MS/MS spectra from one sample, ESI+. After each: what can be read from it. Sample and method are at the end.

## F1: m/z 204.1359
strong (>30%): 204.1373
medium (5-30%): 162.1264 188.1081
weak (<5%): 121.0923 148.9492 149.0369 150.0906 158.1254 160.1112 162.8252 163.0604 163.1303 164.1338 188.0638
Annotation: Ranked ion formulas (unconfirmed): C13H18NO+, score 0.36. Mass differences fit C2H2O to 162.1264. tR 0.5 min.

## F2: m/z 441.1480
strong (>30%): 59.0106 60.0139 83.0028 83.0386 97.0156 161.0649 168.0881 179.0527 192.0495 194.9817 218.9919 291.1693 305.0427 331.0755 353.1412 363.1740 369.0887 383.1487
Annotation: No annotation. tR 1.8 min.

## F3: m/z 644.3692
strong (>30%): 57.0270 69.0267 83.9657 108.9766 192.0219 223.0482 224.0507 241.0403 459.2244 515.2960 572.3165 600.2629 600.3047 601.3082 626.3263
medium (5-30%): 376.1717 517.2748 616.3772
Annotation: Mass differences fit CO to 616.3772. tR 1.8 min.

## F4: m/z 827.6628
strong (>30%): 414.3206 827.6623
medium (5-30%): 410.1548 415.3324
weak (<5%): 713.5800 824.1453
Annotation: Best ion formula, uncertain: C54H87N2O4+. This ion alone may not settle the call. tR 2.0 min.

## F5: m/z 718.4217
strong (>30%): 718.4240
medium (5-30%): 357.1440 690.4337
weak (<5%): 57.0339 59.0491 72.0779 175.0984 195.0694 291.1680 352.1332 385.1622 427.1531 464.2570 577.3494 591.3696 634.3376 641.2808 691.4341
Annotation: By mass alone: 59.0491 C3H7O+, 57.0339 C3H5O+. tR 2.2 min.

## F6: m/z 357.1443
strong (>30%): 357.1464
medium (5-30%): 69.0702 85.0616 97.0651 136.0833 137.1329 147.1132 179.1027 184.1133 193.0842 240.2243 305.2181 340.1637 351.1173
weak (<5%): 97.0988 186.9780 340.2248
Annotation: By mass alone: 137.1329 C10H17+, 69.0702 C5H9+. tR 2.3 min.

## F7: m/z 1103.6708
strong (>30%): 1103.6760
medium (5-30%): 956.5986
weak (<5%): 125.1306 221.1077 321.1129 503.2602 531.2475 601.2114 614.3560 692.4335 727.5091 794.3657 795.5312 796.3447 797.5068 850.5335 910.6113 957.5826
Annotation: By mass alone: 125.1306 C9H17+. tR 3.1 min.

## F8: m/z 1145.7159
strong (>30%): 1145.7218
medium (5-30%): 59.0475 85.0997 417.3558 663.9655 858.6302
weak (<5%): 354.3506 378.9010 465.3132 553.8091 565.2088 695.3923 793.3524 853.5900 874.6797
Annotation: By mass alone: 85.0997 C6H13+, 59.0475 C3H7O+. tR 3.4 min.

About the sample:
Sample origin: Antarctic bacteria
Instrument: Agilent QTOF
Medium: ISP4
Treatment: untreated control
Project: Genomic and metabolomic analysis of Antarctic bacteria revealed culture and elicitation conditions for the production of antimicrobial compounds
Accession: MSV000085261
